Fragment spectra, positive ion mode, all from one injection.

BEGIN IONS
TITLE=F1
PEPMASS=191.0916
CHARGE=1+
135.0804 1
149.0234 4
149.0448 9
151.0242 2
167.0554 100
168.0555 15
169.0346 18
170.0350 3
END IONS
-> Reads as siloxane background ion. (p = 0.95). Retention 1.9 min.

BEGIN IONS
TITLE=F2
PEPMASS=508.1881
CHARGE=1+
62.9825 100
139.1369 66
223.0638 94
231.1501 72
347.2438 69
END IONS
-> Reads as siloxane background ion. A better scan would help confirm this. (p = 0.93). Retention 1.9 min.

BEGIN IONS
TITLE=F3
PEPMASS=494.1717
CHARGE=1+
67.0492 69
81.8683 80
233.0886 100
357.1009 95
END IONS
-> Best ion formula, uncertain: C21H28N5O7S+. (p = 0.60). Retention 1.9 min.
Chance of each structure for C21H27N5O7S [M+H]+: aspoxicillin, CNC(=O)CC(N)C(=O)NC(C(=O)NC1C(=O)N2C1SC(C)(C)C2C(=O)O)c1ccc(O)cc1: 0.16 | not listed: 0.84
Peaks: 233.0886: C7H13N4O5+

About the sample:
Source: Homo sapiens
Instrument: Thermo Scientific Q Exactive Orbitrap
Study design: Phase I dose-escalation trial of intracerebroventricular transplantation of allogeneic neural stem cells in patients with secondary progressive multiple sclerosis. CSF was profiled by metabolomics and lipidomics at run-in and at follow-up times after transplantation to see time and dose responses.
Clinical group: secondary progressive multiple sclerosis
Method: lipidomics positive mode
Material: cerebrospinal fluid
Treatment: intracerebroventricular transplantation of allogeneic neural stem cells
Time: 12 months after transplantation
Study: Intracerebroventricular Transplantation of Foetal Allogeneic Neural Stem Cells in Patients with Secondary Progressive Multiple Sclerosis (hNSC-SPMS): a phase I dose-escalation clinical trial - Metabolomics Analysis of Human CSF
